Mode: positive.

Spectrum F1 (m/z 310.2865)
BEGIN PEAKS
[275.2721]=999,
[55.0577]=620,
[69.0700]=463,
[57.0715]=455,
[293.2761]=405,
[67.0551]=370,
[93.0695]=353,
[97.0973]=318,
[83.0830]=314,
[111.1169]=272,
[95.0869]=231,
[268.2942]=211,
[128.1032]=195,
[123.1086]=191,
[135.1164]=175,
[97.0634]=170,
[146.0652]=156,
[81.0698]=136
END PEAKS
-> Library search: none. No confident formula. Small ions: 111.1169 C8H15+, 93.0695 C7H9+, 81.0698 C6H9+, 69.0700 C5H9+, 67.0551 C5H7+. RT 35.0 min.

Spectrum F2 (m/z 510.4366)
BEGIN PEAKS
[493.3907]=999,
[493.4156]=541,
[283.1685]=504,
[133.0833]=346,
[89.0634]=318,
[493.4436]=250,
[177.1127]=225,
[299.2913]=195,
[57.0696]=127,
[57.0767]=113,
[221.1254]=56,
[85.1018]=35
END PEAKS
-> Tentative composition C27H60NO7+. This spectrum alone may not be enough to confirm it. Some main peaks are unassigned, so the spectrum may be mixed. RT 35.0 min.

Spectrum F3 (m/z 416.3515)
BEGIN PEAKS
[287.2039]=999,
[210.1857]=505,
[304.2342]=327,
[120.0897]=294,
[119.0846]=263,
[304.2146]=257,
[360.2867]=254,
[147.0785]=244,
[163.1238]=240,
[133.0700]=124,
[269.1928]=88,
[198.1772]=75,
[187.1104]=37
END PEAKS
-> Tentative composition C27H46NO2+. This spectrum alone may not be enough to confirm it. Some main peaks are unassigned, so the spectrum may be mixed. RT 35.1 min.

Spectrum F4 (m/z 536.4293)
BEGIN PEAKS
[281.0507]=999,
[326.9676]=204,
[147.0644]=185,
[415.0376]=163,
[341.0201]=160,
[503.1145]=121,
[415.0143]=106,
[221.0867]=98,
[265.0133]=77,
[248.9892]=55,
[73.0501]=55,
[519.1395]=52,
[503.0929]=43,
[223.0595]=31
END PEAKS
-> Reads as siloxane background ion. RT 35.1 min.

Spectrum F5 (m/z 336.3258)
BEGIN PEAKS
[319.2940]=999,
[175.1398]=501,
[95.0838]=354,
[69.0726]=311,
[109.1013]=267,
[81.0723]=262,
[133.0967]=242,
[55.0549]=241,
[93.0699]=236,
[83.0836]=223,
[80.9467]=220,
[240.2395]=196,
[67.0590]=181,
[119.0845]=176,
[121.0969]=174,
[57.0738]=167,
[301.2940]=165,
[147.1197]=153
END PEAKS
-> The ion is C22H42NO+. Some main peaks are unassigned, so the spectrum may be mixed. RT 35.2 min.

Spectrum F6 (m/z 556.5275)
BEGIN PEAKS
[311.2959]=999 [C20H39O2+],
[556.5297]=701 [C34H70NO4+ precursor],
[283.2585]=186,
[371.2199]=70,
[539.4177]=48,
[394.8614]=31
END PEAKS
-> Tentative composition C34H70NO4+. Likely class: Fatty Acyls. RT 35.2 min.

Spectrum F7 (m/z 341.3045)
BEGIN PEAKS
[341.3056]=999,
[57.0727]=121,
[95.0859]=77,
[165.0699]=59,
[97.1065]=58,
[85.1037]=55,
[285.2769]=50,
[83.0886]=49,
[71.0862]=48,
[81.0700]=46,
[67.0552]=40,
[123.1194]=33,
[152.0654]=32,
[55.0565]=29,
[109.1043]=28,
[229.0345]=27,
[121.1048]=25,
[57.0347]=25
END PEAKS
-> The ion is C21H41O3+. RT 35.4 min.

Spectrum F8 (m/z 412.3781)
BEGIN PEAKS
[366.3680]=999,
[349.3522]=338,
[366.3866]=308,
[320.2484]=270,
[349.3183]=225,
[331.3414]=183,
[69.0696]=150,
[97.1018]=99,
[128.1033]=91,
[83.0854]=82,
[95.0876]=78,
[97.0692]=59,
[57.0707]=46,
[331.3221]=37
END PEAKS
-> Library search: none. No confident formula. Small ions: 97.1018 C7H13+, 83.0854 C6H11+, 69.0696 C5H9+. RT 35.6 min.

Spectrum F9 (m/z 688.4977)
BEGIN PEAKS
[653.4587]=999 [C37H65O9+ (H2O + NH3 lost)],
[415.2360]=645 [C21H35O8+],
[227.1311]=629 [C15H17NO+•],
[483.3481]=389,
[483.3795]=327,
[397.2307]=260,
[171.1052]=243 [C12H13N+•],
[397.2106]=223,
[343.0153]=207,
[223.0805]=111 [C8H15O7+],
[688.5038]=98 [C37H70NO10+ precursor],
[431.0909]=77,
[653.4349]=48,
[344.0262]=35
END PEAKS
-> The ion is C37H70NO10+. Likely class: Glycerolipids. A better scan would help confirm this. RT 35.6 min.

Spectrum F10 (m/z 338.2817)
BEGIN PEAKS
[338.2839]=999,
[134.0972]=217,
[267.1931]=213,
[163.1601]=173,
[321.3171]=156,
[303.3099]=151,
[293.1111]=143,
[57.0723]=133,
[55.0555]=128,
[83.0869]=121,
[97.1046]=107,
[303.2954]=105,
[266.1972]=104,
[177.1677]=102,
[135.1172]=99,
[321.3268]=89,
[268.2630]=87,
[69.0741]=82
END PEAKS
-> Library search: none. No confident formula. Small ions: 135.1172 C10H15+, 134.0972 C9H12N+. RT 35.7 min.

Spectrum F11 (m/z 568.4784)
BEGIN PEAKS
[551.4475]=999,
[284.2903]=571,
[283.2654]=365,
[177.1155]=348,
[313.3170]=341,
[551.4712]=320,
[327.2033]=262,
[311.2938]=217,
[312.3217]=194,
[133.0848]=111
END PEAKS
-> Tentative composition C30H66NO8+. This spectrum alone may not be enough to confirm it. RT 35.7 min.

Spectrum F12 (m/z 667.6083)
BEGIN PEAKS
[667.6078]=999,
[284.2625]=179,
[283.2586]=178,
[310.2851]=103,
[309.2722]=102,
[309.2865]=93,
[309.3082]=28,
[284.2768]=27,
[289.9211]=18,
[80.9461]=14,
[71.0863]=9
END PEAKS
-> Tentative composition C41H80NO5+. What was isolated is the M+1 isotope of that ion. RT 35.9 min.

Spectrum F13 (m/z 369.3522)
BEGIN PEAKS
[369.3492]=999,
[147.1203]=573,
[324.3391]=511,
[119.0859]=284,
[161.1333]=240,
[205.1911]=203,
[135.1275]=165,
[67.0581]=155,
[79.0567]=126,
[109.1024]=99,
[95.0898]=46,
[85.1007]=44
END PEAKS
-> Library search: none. No confident formula. Small ions: 161.1333 C12H17+, 119.0859 C9H11+, 109.1024 C8H13+, 85.1007 C6H13+. RT 36.0 min.

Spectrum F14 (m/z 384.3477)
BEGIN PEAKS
[338.3436]=999 [C22H44NO+ (CH2O2 lost)],
[303.3040]=458 [C22H39+ (CH7NO3 lost)],
[321.3126]=362,
[247.2472]=191,
[135.1227]=164,
[81.0720]=164,
[83.0874]=157,
[240.2530]=125,
[121.0979]=122,
[57.0695]=122 [C4H9+],
[177.1623]=121,
[181.1562]=109,
[111.1151]=85,
[95.0885]=79,
[366.3152]=77,
[69.0717]=76,
[85.1065]=75,
[149.1331]=74 [C11H17+]
END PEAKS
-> Ion C23H46NO3+, likely [M+H]+ of C23H45NO3; structure open. RT 36.1 min.

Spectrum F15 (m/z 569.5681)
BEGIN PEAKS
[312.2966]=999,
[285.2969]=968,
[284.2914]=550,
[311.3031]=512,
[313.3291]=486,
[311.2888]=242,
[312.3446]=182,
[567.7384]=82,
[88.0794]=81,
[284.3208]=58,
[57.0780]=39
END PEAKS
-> The ion is C36H74NO3+. What was isolated is the M+1 isotope of that ion. RT 36.1 min.

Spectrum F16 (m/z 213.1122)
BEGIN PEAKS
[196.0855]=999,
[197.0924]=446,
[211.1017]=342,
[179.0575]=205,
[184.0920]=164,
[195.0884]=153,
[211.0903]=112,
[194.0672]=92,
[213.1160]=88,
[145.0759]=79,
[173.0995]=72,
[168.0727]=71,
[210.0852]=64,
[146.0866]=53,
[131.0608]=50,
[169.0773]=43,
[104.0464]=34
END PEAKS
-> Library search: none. No confident formula. Losses from the precursor: NH3 to 196.0855. Small ions: 145.0759 C9H9N2+. RT 36.1 min.

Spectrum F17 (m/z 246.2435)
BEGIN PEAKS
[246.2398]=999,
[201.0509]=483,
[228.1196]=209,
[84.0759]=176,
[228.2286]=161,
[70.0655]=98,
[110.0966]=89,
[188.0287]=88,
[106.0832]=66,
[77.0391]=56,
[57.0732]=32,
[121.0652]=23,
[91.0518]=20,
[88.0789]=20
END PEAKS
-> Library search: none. No confident formula. RT 36.1 min.

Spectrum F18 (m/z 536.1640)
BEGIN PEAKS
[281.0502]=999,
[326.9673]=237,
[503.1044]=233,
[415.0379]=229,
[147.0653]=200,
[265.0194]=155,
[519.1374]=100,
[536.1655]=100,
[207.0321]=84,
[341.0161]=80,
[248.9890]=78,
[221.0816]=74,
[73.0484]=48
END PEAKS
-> Reads as siloxane background ion. RT 36.1 min.

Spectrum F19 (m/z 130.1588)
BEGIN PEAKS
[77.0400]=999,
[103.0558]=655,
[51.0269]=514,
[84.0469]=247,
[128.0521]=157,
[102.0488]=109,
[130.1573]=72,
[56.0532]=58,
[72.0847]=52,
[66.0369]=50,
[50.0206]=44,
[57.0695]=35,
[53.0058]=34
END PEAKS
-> The ion is C8H20N+. Some main peaks are unassigned, so the spectrum may be mixed. RT 36.1 min.

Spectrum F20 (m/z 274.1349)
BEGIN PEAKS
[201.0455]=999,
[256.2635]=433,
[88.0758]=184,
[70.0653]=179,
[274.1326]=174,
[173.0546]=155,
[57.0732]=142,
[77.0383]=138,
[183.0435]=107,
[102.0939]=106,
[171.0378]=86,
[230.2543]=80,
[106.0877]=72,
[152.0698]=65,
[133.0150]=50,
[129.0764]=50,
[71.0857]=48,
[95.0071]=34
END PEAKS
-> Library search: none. No confident formula. Small ions: 77.0383 C6H5+, 70.0653 C4H8N+. RT 36.1 min.

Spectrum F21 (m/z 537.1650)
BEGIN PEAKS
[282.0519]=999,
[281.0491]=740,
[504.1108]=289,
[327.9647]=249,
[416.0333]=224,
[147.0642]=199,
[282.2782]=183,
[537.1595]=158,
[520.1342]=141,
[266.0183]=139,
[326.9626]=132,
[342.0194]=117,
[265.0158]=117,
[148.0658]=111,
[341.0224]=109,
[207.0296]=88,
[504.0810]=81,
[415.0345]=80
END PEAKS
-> Reads as siloxane background ion. A better scan would help confirm this. RT 36.1 min.

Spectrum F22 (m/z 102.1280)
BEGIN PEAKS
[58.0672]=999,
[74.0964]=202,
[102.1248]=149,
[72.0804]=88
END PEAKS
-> Tentative composition C6H16N+. This spectrum alone may not be enough to confirm it. Some main peaks are unassigned, so the spectrum may be mixed. RT 36.2 min.

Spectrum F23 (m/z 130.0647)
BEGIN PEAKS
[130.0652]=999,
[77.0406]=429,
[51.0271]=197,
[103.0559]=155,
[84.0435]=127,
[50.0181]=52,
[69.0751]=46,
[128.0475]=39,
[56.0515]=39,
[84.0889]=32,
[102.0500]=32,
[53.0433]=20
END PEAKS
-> Tentative composition C9H8N+. This spectrum alone may not be enough to confirm it. RT 36.2 min.

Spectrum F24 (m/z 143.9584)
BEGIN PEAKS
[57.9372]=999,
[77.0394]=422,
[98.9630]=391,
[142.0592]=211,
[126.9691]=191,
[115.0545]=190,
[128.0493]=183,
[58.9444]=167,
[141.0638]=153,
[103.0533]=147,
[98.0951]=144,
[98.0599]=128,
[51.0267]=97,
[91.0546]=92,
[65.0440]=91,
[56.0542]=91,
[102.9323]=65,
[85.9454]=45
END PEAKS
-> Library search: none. No confident formula. RT 36.2 min.

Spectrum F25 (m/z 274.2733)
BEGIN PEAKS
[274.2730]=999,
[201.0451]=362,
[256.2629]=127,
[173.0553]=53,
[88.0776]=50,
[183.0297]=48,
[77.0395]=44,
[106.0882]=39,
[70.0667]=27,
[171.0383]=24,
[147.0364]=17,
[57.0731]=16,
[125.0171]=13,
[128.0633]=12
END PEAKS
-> The ion is C16H36NO2+. RT 36.2 min.

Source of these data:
Source given for the study: vinegar
Mass spectrometer: Agilent 5977B,  TripleTOF5600
This injection: material: commercial vinegar
Study: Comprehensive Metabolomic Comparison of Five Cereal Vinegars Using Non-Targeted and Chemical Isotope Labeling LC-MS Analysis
Tags: GC-MS, LC-MS
